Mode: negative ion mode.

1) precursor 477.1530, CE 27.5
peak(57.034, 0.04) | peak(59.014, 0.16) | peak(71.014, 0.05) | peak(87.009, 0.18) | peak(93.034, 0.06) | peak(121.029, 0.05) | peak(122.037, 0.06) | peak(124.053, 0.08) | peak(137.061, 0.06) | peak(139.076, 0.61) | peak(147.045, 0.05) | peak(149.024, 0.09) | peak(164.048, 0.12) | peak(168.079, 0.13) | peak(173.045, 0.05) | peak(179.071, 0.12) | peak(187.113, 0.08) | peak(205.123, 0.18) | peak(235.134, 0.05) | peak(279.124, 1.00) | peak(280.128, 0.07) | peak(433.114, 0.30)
Fragments with one fitting formula: 93.034 C6H5O-, 87.009 C3H3O3-, 59.014 C2H3O2-. Tentative formulas, best first: C22H25N2O10- (score 0.11, explains 100%).

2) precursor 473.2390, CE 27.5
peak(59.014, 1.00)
Best ion formula, uncertain: C23H37O10-. Estimated probability 0.51.
Peak assignments: 59.014: C2H3O2-

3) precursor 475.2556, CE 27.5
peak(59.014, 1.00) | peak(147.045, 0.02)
Best ion formula, uncertain: C23H39O10-. Estimated probability 0.69.
Peak assignments: 59.014: C2H3O2-

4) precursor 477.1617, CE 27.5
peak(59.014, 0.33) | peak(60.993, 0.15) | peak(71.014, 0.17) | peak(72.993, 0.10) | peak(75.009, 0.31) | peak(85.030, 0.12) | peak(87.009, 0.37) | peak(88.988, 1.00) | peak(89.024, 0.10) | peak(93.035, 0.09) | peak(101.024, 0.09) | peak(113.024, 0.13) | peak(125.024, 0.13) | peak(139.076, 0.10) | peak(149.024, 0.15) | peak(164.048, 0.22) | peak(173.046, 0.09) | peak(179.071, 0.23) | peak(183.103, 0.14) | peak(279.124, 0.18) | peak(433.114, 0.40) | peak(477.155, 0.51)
Fragments with one fitting formula: 173.046 C7H9O5-, 125.024 C6H5O3-, 113.024 C5H5O3-, 101.024 C4H5O3-, 93.035 C6H5O-, 89.024 C3H5O3-, 87.009 C3H3O3-, 85.030 C4H5O2-, 75.009 C2H3O3-, 72.993 C2HO3-, 71.014 C3H3O2-, 59.014 C2H3O2-.

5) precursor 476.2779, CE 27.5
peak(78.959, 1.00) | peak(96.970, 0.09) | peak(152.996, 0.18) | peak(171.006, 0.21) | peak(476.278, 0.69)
[M-H]- of C23H44NO7P; probably GP-NAE 18:2, CCCCCC=CCC=CCCCCCCCC(=O)NCCOP(=O)(O)OCC(O)CO or a near isomer. Likely class: Glycerophospholipids. Estimated probability 0.78.
Chance of each structure for C23H44NO7P [M-H]-: 0.78 GP-NAE 18:2, CCCCCC=CCC=CCCCCCCCC(=O)NCCOP(=O)(O)OCC(O)CO; 0.22 none of these
Peak assignments: 476.278: C23H43NO7P- precursor; 171.006: C3H8O6P-; 152.996: C3H6O5P-; 96.970: H2O4P-; 78.959: O3P-

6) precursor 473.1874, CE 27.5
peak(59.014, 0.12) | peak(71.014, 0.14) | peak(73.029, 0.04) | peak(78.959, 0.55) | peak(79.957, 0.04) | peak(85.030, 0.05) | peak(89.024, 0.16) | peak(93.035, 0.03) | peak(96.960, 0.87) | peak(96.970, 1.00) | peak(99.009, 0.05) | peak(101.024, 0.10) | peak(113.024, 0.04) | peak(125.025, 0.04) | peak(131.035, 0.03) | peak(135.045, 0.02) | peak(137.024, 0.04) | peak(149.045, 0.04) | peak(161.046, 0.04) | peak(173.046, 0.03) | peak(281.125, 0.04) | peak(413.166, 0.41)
Mass differences fit C2H4O2 to 413.166. Fragments with one fitting formula: 101.024 C4H5O3-, 89.024 C3H5O3-, 71.014 C3H3O2-, 59.014 C2H3O2-.

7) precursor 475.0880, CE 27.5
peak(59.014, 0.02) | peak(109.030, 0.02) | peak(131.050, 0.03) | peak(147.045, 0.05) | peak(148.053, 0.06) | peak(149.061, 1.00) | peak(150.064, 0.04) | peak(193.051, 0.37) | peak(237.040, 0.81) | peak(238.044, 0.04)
Best ion formula, uncertain: C22H19O12-. Estimated probability 0.79.
Peak assignments: 237.040: C11H9O6-; 193.051: C10H9O4-; 149.061: C9H9O2-; 147.045: C9H7O2-

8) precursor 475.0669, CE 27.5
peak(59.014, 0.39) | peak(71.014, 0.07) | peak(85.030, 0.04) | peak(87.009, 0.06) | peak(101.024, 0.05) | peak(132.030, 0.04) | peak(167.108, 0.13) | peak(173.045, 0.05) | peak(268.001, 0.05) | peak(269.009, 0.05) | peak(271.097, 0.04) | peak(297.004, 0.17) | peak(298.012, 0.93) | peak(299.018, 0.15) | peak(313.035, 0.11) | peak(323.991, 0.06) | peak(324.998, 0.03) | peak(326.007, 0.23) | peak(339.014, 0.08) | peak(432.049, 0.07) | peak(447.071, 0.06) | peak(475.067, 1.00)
Best ion formula, uncertain: C25H15O10-. Estimated probability 0.83.
Peak assignments: 475.067: C25H15O10- precursor; 447.071: C24H15O9- (loss of CO); 313.035: C16H9O7-; 87.009: C3H3O3-; 71.014: C3H3O2-; 59.014: C2H3O2-
